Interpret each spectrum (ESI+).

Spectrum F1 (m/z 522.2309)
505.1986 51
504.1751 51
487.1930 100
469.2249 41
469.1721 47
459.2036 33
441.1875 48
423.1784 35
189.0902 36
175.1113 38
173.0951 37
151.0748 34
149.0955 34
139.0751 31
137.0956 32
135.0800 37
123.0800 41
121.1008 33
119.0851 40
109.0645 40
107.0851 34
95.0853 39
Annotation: Small ions: 135.0800 C9H11O+, 123.0800 C8H11O+, 119.0851 C9H11+, 109.0645 C7H9O+, 95.0853 C7H11+. RT = 6.2 min

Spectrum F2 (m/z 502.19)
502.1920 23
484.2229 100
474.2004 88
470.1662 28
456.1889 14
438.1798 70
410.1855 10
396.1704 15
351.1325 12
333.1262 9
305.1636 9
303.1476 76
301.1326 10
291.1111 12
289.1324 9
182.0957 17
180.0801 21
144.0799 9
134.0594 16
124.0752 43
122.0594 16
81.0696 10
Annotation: Small ions: 144.0799 C10H10N+, 124.0752 C7H10NO+, 122.0594 C7H8NO+, 81.0696 C6H9+. RT = 5.9 min

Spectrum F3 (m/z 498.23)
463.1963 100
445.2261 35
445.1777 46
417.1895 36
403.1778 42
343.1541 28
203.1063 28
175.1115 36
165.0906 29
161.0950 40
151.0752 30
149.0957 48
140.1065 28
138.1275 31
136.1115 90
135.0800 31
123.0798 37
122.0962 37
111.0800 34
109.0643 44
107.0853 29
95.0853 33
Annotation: Small ions: 161.0950 C11H13O+, 149.0957 C10H13O+, 136.1115 C9H14N+, 123.0798 C8H11O+, 109.0643 C7H9O+. RT = 6.2 min

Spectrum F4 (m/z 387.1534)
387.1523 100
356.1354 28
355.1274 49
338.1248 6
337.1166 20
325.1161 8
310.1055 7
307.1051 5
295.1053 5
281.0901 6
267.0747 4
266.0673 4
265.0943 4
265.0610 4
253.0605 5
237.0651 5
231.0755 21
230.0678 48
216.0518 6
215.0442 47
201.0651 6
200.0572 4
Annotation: No confident match or formula. RT = 6.0 min

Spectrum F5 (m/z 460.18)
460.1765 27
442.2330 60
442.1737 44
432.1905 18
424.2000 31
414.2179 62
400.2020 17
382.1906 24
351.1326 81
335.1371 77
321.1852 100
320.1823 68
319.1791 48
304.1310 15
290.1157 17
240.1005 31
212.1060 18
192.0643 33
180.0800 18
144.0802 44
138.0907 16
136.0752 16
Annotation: Small ions: 144.0802 C10H10N+, 138.0907 C8H12NO+, 136.0752 C8H10NO+. RT = 6.0 min

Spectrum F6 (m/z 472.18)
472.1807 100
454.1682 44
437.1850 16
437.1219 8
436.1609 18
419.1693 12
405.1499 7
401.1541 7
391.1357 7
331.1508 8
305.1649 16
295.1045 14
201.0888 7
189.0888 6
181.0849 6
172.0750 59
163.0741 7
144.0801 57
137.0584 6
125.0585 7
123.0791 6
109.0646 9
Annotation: Small ions: 144.0801 C10H10N+, 109.0646 C7H9O+. RT = 5.7 min

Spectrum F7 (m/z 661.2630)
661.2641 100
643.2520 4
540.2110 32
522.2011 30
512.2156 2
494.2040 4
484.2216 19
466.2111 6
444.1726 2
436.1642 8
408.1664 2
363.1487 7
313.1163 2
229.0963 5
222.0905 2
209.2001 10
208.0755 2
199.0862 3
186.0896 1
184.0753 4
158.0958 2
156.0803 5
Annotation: Small ions: 158.0958 C11H12N+, 156.0803 C11H10N+. RT = 5.8 min

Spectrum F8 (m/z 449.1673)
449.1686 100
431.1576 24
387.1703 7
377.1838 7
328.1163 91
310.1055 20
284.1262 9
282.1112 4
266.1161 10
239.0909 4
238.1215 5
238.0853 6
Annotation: No confident match or formula. RT = 6.3 min

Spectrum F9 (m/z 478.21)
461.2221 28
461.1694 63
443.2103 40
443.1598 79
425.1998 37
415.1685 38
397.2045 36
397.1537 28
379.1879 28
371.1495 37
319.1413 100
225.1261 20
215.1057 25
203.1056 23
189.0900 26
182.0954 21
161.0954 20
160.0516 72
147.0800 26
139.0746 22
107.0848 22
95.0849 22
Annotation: Small ions: 107.0848 C8H11+, 95.0849 C7H11+. RT = 6.3 min

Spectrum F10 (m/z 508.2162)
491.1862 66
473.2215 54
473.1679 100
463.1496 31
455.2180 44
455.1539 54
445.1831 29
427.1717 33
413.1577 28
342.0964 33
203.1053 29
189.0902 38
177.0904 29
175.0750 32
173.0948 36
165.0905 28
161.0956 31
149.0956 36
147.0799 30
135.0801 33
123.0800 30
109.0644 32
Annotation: Small ions: 165.0905 C10H13O2+, 149.0956 C10H13O+, 135.0801 C9H11O+, 123.0800 C8H11O+, 109.0644 C7H9O+. RT = 6.0 min

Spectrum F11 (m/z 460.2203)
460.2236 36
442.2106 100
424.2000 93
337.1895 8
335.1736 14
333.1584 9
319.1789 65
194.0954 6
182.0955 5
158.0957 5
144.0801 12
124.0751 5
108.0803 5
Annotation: Small ions: 158.0957 C11H12N+, 144.0801 C10H10N+, 124.0751 C7H10NO+. RT = 5.8 min

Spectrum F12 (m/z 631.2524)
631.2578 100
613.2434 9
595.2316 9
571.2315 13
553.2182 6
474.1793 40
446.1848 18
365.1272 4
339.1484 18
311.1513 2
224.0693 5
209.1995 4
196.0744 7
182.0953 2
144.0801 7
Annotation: Small ions: 144.0801 C10H10N+. RT = 5.9 min

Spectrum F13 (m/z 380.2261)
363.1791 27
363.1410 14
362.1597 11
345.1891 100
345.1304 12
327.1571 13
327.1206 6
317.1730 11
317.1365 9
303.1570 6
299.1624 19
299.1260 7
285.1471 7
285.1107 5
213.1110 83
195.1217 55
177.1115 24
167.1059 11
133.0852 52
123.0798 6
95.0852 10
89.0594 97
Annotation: Small ions: 133.0852 C6H13O3+, 123.0798 C8H11O+, 95.0852 C7H11+, 89.0594 C4H9O2+. RT = 6.3 min

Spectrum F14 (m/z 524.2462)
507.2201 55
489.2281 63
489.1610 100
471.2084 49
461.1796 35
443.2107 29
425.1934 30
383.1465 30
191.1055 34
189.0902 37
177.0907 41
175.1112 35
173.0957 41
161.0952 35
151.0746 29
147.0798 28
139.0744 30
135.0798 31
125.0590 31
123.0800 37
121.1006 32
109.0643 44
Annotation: Small ions: 135.0798 C9H11O+, 125.0590 C7H9O2+, 123.0800 C8H11O+, 121.1006 C9H13+, 109.0643 C7H9O+. RT = 5.8 min

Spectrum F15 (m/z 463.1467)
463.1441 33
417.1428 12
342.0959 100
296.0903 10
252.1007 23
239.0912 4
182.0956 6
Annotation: No confident match or formula. RT = 6.0 min

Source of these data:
Source given for the study: environmental samples
Instrument: Q Exactive
Preparation in this study: Soil water solid phase extraction (PPL), eluted with methanol; reverse phase C18 LC-MS/MS, Q Exactive, positive electrospray.
Study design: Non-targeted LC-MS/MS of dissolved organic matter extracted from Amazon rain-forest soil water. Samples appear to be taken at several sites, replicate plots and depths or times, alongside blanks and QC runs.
Extract: solid phase extraction (PPL), methanol
Method: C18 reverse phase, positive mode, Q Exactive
Setting: Amazon rain-forest soil
Material: soil dissolved organic matter
Title: Soil DOM
